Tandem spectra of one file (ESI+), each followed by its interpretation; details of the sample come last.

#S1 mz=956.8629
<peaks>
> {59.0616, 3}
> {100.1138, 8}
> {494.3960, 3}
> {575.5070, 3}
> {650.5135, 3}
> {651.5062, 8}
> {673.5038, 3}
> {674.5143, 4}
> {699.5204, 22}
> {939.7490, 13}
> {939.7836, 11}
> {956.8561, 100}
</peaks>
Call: Best ion formula, uncertain: C61H114NO6+. Observed at 10.4 min.

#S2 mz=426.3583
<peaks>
> {88.1118, 71} C5H14N+
> {100.1128, 35} C6H14N+
> {100.1239, 5}
> {288.9370, 18}
> {336.8573, 34}
> {426.3551, 100} C25H48NO4+ (precursor)
</peaks>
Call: Best ion formula, uncertain: C25H48NO4+. This scan alone may not settle the call. Observed at 9.8 min.

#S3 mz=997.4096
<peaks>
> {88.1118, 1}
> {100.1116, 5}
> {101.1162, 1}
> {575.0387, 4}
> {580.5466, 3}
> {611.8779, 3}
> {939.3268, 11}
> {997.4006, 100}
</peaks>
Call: By mass alone: 100.1116 C6H14N+, 88.1118 C5H14N+. Observed at 10.5 min.

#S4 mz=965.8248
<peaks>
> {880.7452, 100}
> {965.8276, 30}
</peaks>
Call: Best ion formula, uncertain: C61H109N2O6+. Another ion of the same compound would help confirm this. Observed at 10.4 min.

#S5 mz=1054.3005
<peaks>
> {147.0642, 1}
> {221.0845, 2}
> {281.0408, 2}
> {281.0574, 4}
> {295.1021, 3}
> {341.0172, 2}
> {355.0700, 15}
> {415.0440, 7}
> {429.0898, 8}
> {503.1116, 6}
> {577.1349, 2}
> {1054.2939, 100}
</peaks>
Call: Likely siloxane background ion. Observed at 9.9 min.

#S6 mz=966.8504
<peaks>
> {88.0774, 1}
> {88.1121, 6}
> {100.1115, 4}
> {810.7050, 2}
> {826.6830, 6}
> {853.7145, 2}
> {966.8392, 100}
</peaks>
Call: By mass alone: 100.1115 C6H14N+, 88.1121 C5H14N+. Observed at 10.1 min.

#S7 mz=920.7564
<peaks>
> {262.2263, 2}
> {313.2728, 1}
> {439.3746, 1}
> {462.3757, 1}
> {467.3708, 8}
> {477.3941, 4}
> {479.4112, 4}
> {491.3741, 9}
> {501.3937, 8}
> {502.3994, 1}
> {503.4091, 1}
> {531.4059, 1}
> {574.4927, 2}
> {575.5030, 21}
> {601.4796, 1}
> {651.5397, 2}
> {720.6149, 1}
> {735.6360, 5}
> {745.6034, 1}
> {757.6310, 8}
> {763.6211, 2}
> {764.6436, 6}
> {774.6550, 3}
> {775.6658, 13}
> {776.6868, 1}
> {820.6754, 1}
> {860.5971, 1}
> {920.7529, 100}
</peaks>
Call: Best ion formula, uncertain: C59H100NO6+. What was isolated is the M+2 isotope of that ion. Observed at 9.7 min.

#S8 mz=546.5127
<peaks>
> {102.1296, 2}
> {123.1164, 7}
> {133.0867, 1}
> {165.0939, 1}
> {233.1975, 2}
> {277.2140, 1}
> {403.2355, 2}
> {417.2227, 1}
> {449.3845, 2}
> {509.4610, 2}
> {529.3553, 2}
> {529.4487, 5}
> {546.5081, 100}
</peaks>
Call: By mass alone: 133.0867 C6H13O3+, 123.1164 C9H15+. Observed at 9.9 min.

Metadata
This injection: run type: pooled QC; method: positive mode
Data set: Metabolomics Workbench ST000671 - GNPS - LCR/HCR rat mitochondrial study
Keywords: Metabolomics Workbench, ST000671, MS analysis
Repository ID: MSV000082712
